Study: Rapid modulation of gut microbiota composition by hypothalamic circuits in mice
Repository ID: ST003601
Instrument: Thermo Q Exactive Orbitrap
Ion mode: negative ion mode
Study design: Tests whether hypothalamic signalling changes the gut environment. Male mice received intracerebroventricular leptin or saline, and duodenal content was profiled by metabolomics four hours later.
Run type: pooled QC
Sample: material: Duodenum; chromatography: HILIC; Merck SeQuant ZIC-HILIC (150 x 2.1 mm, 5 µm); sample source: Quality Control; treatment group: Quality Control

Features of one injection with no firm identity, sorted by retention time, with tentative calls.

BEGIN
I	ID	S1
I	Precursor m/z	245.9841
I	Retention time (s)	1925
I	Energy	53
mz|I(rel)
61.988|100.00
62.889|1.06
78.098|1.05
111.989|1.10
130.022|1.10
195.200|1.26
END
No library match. Candidate ion formulas, none certain: C4H9NO7PS- (65% of fragment height).

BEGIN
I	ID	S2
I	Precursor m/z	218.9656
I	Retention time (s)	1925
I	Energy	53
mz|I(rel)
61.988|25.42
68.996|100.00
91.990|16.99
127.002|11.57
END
Best ion formula, uncertain: C3H2ClF6O2-. A better scan would help confirm this.
Assigned peaks: m/z 68.996 CF3-

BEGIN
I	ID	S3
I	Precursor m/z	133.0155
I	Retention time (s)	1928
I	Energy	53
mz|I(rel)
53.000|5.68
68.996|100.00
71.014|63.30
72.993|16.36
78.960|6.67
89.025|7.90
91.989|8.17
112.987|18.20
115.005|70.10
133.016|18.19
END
Best ion formula, uncertain: C5HN4O-. A better scan would help confirm this. The spectrum may be mixed.

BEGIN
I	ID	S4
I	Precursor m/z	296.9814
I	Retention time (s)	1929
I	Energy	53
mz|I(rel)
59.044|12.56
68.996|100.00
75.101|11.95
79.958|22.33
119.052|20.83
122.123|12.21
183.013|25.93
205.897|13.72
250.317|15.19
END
Composition C5H4F6NaO6-; not identified further. Another ion of the same compound would help confirm this. Much of the strong signal is not assigned to this ion.

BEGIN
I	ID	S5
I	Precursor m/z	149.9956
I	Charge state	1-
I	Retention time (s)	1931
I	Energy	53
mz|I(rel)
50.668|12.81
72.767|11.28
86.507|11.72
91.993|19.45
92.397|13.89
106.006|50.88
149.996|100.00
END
Best ion formula, uncertain: C3H5NO4P-.

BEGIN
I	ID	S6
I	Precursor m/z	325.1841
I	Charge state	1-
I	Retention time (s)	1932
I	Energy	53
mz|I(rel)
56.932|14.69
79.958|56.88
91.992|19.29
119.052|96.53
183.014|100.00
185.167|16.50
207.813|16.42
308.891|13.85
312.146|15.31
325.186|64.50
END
Composition C18H29O3S-; not identified further. A better scan would help confirm this.

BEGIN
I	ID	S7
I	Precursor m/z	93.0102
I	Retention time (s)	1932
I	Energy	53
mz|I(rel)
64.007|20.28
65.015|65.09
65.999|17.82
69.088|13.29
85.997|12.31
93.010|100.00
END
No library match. No formula scored well. Losses from the precursor: CO to 65.015. The spectrum may be mixed.

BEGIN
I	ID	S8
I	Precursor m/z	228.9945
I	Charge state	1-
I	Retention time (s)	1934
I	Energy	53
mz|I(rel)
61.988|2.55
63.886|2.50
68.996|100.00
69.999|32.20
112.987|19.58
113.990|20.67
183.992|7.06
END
Composition C4H3F6O4-; not identified further. Likely class: Organooxygen compounds. A better scan would help confirm this.
Assigned peaks: m/z 68.996 CF3-
